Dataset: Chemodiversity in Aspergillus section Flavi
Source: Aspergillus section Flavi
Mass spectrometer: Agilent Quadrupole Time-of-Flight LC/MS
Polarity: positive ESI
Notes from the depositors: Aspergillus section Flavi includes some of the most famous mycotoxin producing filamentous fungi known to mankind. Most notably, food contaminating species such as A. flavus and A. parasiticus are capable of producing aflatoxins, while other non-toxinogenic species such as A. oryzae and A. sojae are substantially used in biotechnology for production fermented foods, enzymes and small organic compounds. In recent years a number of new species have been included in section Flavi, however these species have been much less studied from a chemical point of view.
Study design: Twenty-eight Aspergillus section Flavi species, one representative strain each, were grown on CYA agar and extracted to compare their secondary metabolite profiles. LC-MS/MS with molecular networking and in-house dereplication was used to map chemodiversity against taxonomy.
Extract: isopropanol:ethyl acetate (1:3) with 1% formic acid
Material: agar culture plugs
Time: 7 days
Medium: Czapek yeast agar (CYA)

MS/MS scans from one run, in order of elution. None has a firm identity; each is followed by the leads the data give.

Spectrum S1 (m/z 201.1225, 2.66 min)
strong (>30%): 86.0960 [C5H12N+] 201.1230 [precursor] 173.1278 [C8H17N2O2+ (loss of CO)] 87.0549 [C3H7N2O+]
medium (5-30%): 183.0756 105.0667 156.1007 [C8H14NO2+ (loss of CH3NO)] 183.1130 [C9H15N2O2+ (loss of H2O)] 67.0531 [C5H7+] 125.9566 114.0908 [C6H12NO+ (loss of C3H5NO2)] 128.1062 [C7H14NO+ (loss of C2H3NO2)] 174.1299 96.9603 170.0594 85.9982 155.0795 155.1169 [C8H15N2O+ (loss of CH2O2)] 153.1030
weak (<5%): 126.0910 [C7H12NO+ (loss of C2H5NO2)] 70.0293 [C3H4NO+] 171.1133 84.0806 138.0910 145.1409 87.1049 160.0041 162.1732
Result: Likely formula C9H16N2O3 ([M+H]+, ion C9H17N2O3+). Likely class: Carboxylic acids and derivatives.
Structure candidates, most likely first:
CC(C)CC1N=C(O)C(CO)N=C1O as [M+H]+: 0.30
Serylleucine, CC(C)CC(NC(=O)C(N)CO)C(=O)O as [M+H-H2O]+: 0.28
other: 0.42

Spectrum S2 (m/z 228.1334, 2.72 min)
strong (>30%): 86.0957 [C5H12N+] 85.0387 [C3H5N2O+] 113.1067 [C6H13N2+] 44.0489 [C2H6N+] 84.0803 [C5H10N+]
medium (5-30%): 69.0698 [C5H9+] 41.0386 [C3H5+] 71.0598 [C3H7N2+] 96.0799 [C6H10N+] 60.9362 82.0028 113.0348 [C4H5N2O2+] 70.0648 [C4H8N+] 57.0697 [C4H9+] 165.0911 58.0281 [C2H4NO+] 98.0481
weak (<5%): 43.9691 57.0819 70.0963 71.0892
Result: Tentative composition C10H18N3O3+. Likely class: Carboxylic acids and derivatives.
Structure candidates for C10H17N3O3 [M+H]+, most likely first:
CC(C)CC1NC(=O)C(CC(N)=O)NC1=O: 0.23
Cordycedipeptide A, CCC(C)C1NC(=O)C(CC(N)=O)NC1=O: 0.04
N-[5-(2-methylpropyl)-3,6-dioxopiperazin-2-yl]acetamide, CC(=O)NC1NC(=O)C(CC(C)C)NC1=O: 0.03
other: 0.70

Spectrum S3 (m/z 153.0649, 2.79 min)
strong (>30%): 109.0757 [C6H9N2+ (loss of CO2)]
medium (5-30%): 68.0488 [C4H6N+ (loss of C3H3NO2)] 107.0590 68.0154 67.9452 42.0325 70.9793 82.0651 [C5H8N+ (loss of C2HNO2)] 70.0273
weak (<5%): 135.0548 53.0373 109.0436 66.0333 90.9852 41.0364 81.0438 109.1281 109.1416
Result: Likely formula C7H8N2O2 ([M+H]+, ion C7H9N2O2+).
Structure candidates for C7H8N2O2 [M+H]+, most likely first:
3,5-diaminobenzoic acid, Nc1cc(N)cc(C(=O)O)c1: 0.13
other: 0.87

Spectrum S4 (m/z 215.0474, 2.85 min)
strong (>30%): 125.0710 [C6H9N2O+ (loss of C2H2O2S)]
medium (5-30%): 169.0613 [C7H9N2O3+ (loss of CH2S)] 141.0666 141.1013 152.0704 [C8H10NO2+ (loss of HNOS)] 57.0700 [C4H9+] 187.1429 151.0479 101.0701 [C4H9N2O+] 155.0331 58.0638 197.1291 152.1026 86.0957
weak (<5%): 55.9336 85.0758 [C4H9N2+] 95.0606 [C5H7N2+] 56.9347 84.9419 110.0230 74.0597 163.7957 125.1126 142.0089
Result: Tentative composition C8H11N2O3S+. A better scan would help confirm this.

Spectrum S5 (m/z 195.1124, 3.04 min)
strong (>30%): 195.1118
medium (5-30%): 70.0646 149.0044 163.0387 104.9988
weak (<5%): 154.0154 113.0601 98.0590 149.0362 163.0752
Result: Likely formula C10H14N2O2 ([M+H]+, ion C10H15N2O2+).

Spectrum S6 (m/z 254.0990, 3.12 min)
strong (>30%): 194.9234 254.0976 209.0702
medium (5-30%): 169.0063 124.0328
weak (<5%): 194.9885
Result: The ion is C10H17NNaO5+. Another ion of the same compound would help confirm this. Some main peaks are unassigned, so the spectrum may be mixed.

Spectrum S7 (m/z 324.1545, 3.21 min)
strong (>30%): 117.0573 [C8H7N+•] 132.0812 [C9H10N+] 84.0444 [C4H6NO+] 91.0541 [C7H7+]
medium (5-30%): 149.1064 [C9H13N2+] 46.0525 133.0885 [C9H11N+•] 103.0549 [C8H7+] 105.0695 [C8H9+] 71.0605 [C3H7N2+] 130.0640 [C9H8N+] 131.0736 89.0376 [C7H5+] 45.0439 60.0444 [C2H6NO+] 184.0964 [C9H14NO3+] 104.0617 131.0473 45.0528 112.0869 [C5H10N3+] 118.0649 [C8H8N+]
weak (<5%): 83.0584 41.0381 177.0783 107.0500 56.0487 117.0871 115.0558
Result: Likely formula C15H21N3O5 ([M+H]+, ion C15H22N3O5+). Likely class: Carboxylic acids and derivatives. A better scan would help confirm this.

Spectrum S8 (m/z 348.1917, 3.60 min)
strong (>30%): 146.0597 [C9H8NO+] 102.0549 [C4H8NO2+] 118.0650 [C8H8N+]
medium (5-30%): 144.0802 [C10H10N+] 188.0698 [C11H10NO2+] 142.0637 43.0175 [C2H3O+] 96.0770 170.0596 [C11H8NO+] 132.0807 [C9H10N+] 85.0275 [C4H5O2+] 159.0900
weak (<5%): 84.0437 [C4H6NO+] 96.0322 180.0809 [C13H10N+] 183.0921 [C12H11N2+] 127.0538 140.0669 160.0753 143.0723 102.0933 243.1129 181.0871 117.0703 102.9982 130.0633 184.0741 154.0723
Result: Likely formula C18H26N3O4 ([M]+, ion C18H26N3O4+). Likely class: Carboxylic acids and derivatives. A better scan would help confirm this.
Structure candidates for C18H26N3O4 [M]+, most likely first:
C[N+](C)(C)CC(O)CC(=O)NC(Cc1c[nH]c2ccccc12)C(=O)O (in silico): 0.15
other: 0.85

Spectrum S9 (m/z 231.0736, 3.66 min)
strong (>30%): 83.0602 [C4H7N2+] 72.0803 [C4H10N+] 158.0972 118.0643 [C8H8N+] 130.0648 [C9H8N+] 213.1107 95.0588
medium (5-30%): 154.0646 43.0169 [C2H3O+] 74.0221 55.0534 [C4H7+] 146.0591 [C9H8NO+ (loss of CH4NNaO2)] 185.1076 157.0863 [C9H12NNa+•] 168.0780 168.9299 123.9830 183.0320 135.8679
weak (<5%): 83.1045 187.1219 213.1626 213.1899 158.1659 130.1164 118.1126
Result: Tentative composition C10H12N2NaO3+.
Structure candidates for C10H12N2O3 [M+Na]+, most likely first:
Kynurenine, Nc1ccccc1C(=O)CC(N)C(=O)O: 0.13
other: 0.87

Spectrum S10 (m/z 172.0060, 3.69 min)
strong (>30%): 111.9844 [C4H2NOS+ (loss of C2H4O2)] 43.0172 [C2H3O+] 153.9948 [C6H4NO2S+ (loss of H2O)] 55.9340
medium (5-30%): 80.0570 112.9764 42.0334 [C2H4N+] 100.9313 69.9957 97.9688 [C3NOS+ (loss of C3H6O2)] 62.9815
weak (<5%): 101.0376 72.9370 85.9415 116.0489 43.0527 129.9944 112.0267 154.0429
Result: Tentative composition C6H6NO3S+. A better scan would help confirm this.

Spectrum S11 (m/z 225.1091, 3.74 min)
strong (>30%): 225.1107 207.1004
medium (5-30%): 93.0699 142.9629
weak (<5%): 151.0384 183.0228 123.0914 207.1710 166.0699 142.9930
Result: Low-mass fragments fit 123.0914 C7H11N2+.

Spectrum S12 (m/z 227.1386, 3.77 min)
strong (>30%): 86.0960 [C5H12N+] 68.0492 [C4H6N+] 41.0388 [C3H5+] 86.0595 [C4H8NO+] 55.0172 [C3H3O+] 69.0345 69.0697 [C5H9+] 84.0428 80.0570
medium (5-30%): 40.9700 44.0476 70.0649 [C4H8N+] 58.0644 [C3H8N+] 69.0514 120.9843 55.0309 68.0858
weak (<5%): 100.9373 96.1066 55.0436 41.0614 41.0021
Result: Likely formula C11H18N2O3 ([M+H]+, ion C11H19N2O3+). Likely class: Carboxylic acids and derivatives.

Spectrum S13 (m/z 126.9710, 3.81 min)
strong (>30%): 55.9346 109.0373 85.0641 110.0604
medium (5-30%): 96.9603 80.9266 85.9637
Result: Likely inorganic or metal-containing ion. A better scan would help confirm this.

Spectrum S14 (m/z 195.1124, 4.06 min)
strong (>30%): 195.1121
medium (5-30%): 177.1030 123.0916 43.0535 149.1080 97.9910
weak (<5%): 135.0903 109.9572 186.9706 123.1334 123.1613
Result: Likely formula C10H14N2O2 ([M+H]+, ion C10H15N2O2+).

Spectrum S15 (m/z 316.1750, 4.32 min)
strong (>30%): 76.0386 [C2H6NO2+] 209.1168 [C12H17O3+] 316.1765 [precursor]
medium (5-30%): 241.1419 [C13H21O4+ (loss of C2H5NO2)] 163.1098 191.1054 [C12H15O2+] 81.0334 [C5H5O+] 113.0572 307.1588 103.0541 [C8H7+] 197.1278 185.0965 [C13H13O+] 85.0639 [C5H9O+]
weak (<5%): 174.0553 133.1006 [C10H13+] 199.0963 [C10H15O4+] 223.1326 [C13H19O3+ (loss of C2H7NO3)] 227.1297 156.0651 85.0275 76.0900 200.8365 301.0205 284.1498 253.0622 76.0711 238.0273 241.1724
Result: Tentative composition C15H26NO6+.

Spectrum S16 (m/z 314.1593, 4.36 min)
strong (>30%): 189.0908 [C12H13O2+] 161.0958 [C11H13O+] 207.1018 [C12H15O3+] 181.0853 [C10H13O3+] 145.1006 [C11H13+] 133.1005 [C10H13+] 105.0691 [C8H9+] 85.0645 [C5H9O+] 81.0696 [C6H9+] 137.0584 [C8H9O2+] 91.0528
medium (5-30%): 123.0810 [C8H11O+] 163.1128 73.0648 [C4H9O+] 93.0687 [C7H9+] 45.0325 [C2H5O+] 119.0847 [C9H11+] 149.0590 [C9H9O2+] 107.0859 [C8H11+] 147.0788 159.0815 125.0600 [C7H9O2+] 143.0849 [C11H11+] 111.0446 [C6H7O2+] 149.0925 129.0683 71.0495 [C4H7O+] 83.0485 [C5H7O+]
Result: Tentative composition C15H24NO6+.

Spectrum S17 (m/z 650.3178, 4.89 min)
strong (>30%): 650.3186 [precursor] 632.3076 [C35H38N9O3+ (loss of H2O)]
medium (5-30%): 614.2997 [C35H36N9O2+ (loss of 2 H2O)] 615.2779 [C35H35N8O3+ (loss of H2O + NH3)] 622.3197 [C34H40N9O3+ (loss of CO)] 633.3090 379.1662 535.2657 537.2341 [C29H29N8O3+] 309.1259 [C23H17O+] 424.1849 244.1607
weak (<5%): 407.1595 [C24H19N6O+] 633.0556 519.2217 [C29H27N8O2+] 614.6874 633.5221 396.1883 [C18H22N9O2+] 424.9076 647.5511 222.0563 615.1697 627.5795 634.3762 457.4857 406.1682 596.5491 645.2424
Result: Tentative composition C35H40N9O4+.

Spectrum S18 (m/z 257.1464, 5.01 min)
strong (>30%): 96.0780 [C4H11NNa+] 41.0375 [C3H5+]
medium (5-30%): 142.0752 43.0181 [C2H3O+] 95.0862 [C7H11+] 45.0323 55.0177 [C3H3O+] 67.0539 [C5H7+] 140.0666 105.0693 [C8H9+] 77.0368 132.0795 [C9H10N+] 91.0537 [C7H7+] 83.0485 [C5H7O+] 53.0391 [C4H5+] 65.0383 [C5H5+] 73.0635
weak (<5%): 96.1157 142.0991 55.0551 79.0535 121.0639 105.8606 41.0650 160.9029 173.1753 106.0766 67.0970
Result: The ion is C10H22N2NaO4+. A better scan would help confirm this.

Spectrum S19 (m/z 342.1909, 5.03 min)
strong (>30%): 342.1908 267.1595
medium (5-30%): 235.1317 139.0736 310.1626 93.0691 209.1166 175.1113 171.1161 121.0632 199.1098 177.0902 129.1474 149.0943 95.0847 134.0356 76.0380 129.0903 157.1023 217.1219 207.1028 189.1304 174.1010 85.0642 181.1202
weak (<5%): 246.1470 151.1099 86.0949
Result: Mass differences fit C2H5NO2 to 267.1595. Low-mass fragments fit 95.0847 C7H11+, 93.0691 C7H9+.
